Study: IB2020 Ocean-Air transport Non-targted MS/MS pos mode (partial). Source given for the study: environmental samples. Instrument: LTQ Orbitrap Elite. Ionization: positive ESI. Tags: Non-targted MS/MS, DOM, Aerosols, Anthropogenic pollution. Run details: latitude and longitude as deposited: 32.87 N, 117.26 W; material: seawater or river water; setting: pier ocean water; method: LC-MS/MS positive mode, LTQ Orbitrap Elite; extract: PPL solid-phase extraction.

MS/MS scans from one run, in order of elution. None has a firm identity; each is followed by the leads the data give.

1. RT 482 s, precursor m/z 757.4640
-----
100.8878[17],
115.1135[18],
121.8971[21],
149.9859[26],
152.0252[27],
258.3231[17],
319.0314[20],
322.3986[20],
369.1920[20],
379.7176[17],
387.2190[18],
392.7241[17],
661.4108[51],
679.4302[260] [C40H59N2O7+ (C2H6O3 lost)],
697.4403[828] [C40H61N2O8+ (C2H4O2 lost)],
712.1024[18],
721.4300[40],
739.4506[227] [C42H63N2O9+ (H2O lost)],
757.4632[1000] [precursor]
-----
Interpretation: Ion C42H65N2O10+, likely [M+H]+ of C42H64N2O10; structure open. (p = 0.72).
Ranked candidates for C42H64N2O10 [M+H]+: CNCCNCC1(O)C2OC(=O)C=C2C2C(CC3(O)C2(C)CCC2C3(O)CC3CC(C(C)C4CCCC4)CCC4C(O)CCC2(C=O)C34OC(C)=O)C1O (in silico) (5%); CNCCNCC1(O)C2OC(=O)C=C2C2C(CC3(OC(C)=O)C2(C)CCC2C3(O)CC3CC(C(C)C4CCCC4)CCC4C(O)CCC2(C=O)C34O)C1O (in silico) (3%); CNCCNCC1(O)C2OC(=O)C=C2C2C(CC3(O)C2(C)CCC2C3(O)CC3CC(C(C)C4CCCC4)CCC4C(OC(C)=O)CCC2(C=O)C34O)C1O (in silico) (3%); something else (89%)

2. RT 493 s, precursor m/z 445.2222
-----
95.0847[45] [C7H11+],
109.1002[33] [C8H13+],
121.1002[43] [C9H13+],
123.0795[28] [C8H11O+],
133.1003[29] [C10H13+],
145.1008[30] [C11H13+],
147.0791[35] [C10H11O+],
149.0957[35] [C10H13O+],
161.0950[36] [C11H13O+],
163.0743[29] [C10H11O2+],
163.1106[28] [C11H15O+],
173.0956[34] [C12H13O+],
179.1057[34] [C11H15O2+],
185.0950[31] [C13H13O+],
191.1053[32] [C12H15O2+],
215.1051[37] [C14H15O2+],
317.1713[32],
335.1635[36] [C22H23O3+],
367.1871[50],
371.1817[45],
385.1588[29],
385.1978[33],
401.1899[45],
413.1525[31],
413.1908[45],
427.2065[50],
427.2474[42],
445.2216[1000] [precursor]
-----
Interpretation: Ion formula C25H33O7+; adduct and structure open. (p = 0.96)

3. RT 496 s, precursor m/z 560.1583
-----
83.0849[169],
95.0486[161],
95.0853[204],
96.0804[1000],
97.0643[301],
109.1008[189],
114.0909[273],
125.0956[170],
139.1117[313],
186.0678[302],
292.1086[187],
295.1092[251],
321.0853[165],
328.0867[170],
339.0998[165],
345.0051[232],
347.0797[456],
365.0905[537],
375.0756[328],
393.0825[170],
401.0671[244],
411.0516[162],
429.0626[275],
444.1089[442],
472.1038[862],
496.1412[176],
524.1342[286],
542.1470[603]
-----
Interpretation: Ranked ion formulas (unconfirmed): C16H35NO18P+ (score 0.21, explains 95%); C30H27ClN3O6+ (score 0.11, explains 100%). Mass differences fit 2 H2O to 524.1342, CH2O2 + H2O to 496.1412. Fragments with one fitting formula: 139.1117 C9H15O+, 125.0956 C8H13O+, 114.0909 C6H12NO+, 109.1008 C8H13+, 97.0643 C6H9O+, 96.0804 C6H10N+, 95.0853 C7H11+, 95.0486 C6H7O+, 83.0849 C6H11+.

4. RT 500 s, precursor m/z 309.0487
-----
67.0540[54] [C5H7+],
69.0697[48] [C5H9+],
81.0694[139] [C6H9+],
83.0852[52] [C6H11+],
95.0850[129] [C7H11+],
107.0850[45] [C8H11+],
109.0643[83] [C7H9O+],
109.1007[114] [C8H13+],
121.1004[63] [C9H13+],
123.1166[103] [C9H15+],
133.1007[70] [C10H13+],
135.1161[66] [C10H15+],
147.1160[72] [C11H15+],
173.0956[551] [C12H13O+],
187.1112[88] [C13H15O+],
201.1268[236] [C14H17O+],
202.1344[91] [C14H18O+•],
215.1059[384] [C14H15O2+ (CH3Br lost)],
217.1946[50],
229.1218[443] [C15H17O2+ (HBr lost)],
230.1294[500] [C15H18O2+•],
231.1370[49],
235.2040[58],
277.1421[61],
281.1523[77],
291.1354[46],
291.1959[46],
309.0467[1000] [precursor]
-----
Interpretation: Best ion formula, uncertain: C15H18BrO2+. (p = 0.79)

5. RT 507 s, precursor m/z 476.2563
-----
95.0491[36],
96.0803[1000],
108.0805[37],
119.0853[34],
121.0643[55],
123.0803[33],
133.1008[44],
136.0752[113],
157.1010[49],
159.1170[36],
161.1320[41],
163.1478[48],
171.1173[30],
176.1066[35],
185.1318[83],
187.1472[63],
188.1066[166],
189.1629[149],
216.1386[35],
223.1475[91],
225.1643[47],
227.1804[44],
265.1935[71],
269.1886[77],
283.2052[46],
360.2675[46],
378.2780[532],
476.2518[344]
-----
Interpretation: Mass differences fit H3PO4 to 378.2780. Fragments with one fitting formula: 136.0752 C8H10NO+, 121.0643 C8H9O+, 96.0803 C6H10N+.

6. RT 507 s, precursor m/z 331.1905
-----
151.0747[33] [C9H11O2+],
157.1003[33] [C12H13+],
161.0949[38] [C11H13O+],
175.0151[56],
197.1316[37] [C15H17+],
203.1063[54] [C13H15O2+],
211.1108[31] [C15H15O+],
213.1270[33] [C15H17O+],
225.1273[41] [C16H17O+],
225.1625[34] [C17H21+],
229.1211[40] [C15H17O2+],
243.1375[40] [C16H19O2+ (C4H8O2 lost)],
253.1209[38] [C17H17O2+ (C3H10O2 lost)],
253.1583[44] [C18H21O+ (C2H6O3 lost)],
257.1167[45] [C16H17O3+ (C4H10O lost)],
257.1531[72] [C17H21O2+ (C3H6O2 lost)],
267.1724[36] [C19H23O+ (CH2O2 + H2O lost)],
271.1313[96] [C17H19O3+ (C3H8O lost)],
271.1691[100] [C18H23O2+ (C2H4O2 lost)],
285.1479[43] [C18H21O3+ (C2H6O lost)],
285.1834[146] [C19H25O2+ (CH2O2 lost)],
299.1262[37],
299.1624[64] [C19H23O3+ (CH4O lost)],
303.1945[38] [C19H27O3+ (CO lost)],
313.1435[34],
313.1781[153] [C20H25O3+ (H2O lost)],
313.2138[49],
331.1884[1000] [precursor]
-----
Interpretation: Best ion formula, uncertain: C20H27O4+. (p = 0.79)

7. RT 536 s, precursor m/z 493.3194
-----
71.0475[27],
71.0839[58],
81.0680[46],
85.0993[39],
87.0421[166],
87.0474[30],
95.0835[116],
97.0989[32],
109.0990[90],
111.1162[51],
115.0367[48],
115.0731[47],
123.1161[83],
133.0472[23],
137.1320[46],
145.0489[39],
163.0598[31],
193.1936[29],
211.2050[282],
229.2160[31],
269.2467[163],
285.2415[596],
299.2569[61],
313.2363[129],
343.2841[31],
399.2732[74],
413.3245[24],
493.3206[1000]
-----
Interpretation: Ranked ion formulas (unconfirmed): C25H49O7S+ (score 0.15, explains 61%). Fragments with one fitting formula: 163.0598 C6H11O5+, 145.0489 C6H9O4+, 137.1320 C10H17+, 123.1161 C9H15+, 111.1162 C8H15+.

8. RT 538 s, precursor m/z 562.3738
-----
86.0965[32],
104.1064[1000] [C5H14NO+],
132.1013[271] [C6H14NO2+],
562.3724[868] [precursor]
-----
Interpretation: Tentatively LDGCC 22:6, CCC=CCC=CCC=CCC=CCC=CCC=CCCC(=O)OCC(O)COC(OCC[N+](C)(C)C)C(=O)[O-] or a related isomer (C32H51NO7, [M+H]+). Likely class: Glycerolipids. (p = 0.66).
Ranked candidates for C32H51NO7 [M+H]+: LDGCC 22:6, CCC=CCC=CCC=CCC=CCC=CCC=CCCC(=O)OCC(O)COC(OCC[N+](C)(C)C)C(=O)[O-] (66%); CCC=CCC=CCC=CCC=CCC=CCC=CCCC(=O)OC(CO)COC(OCC[N+](C)(C)C)C(=O)[O-] (in silico) (3%); something else (31%)
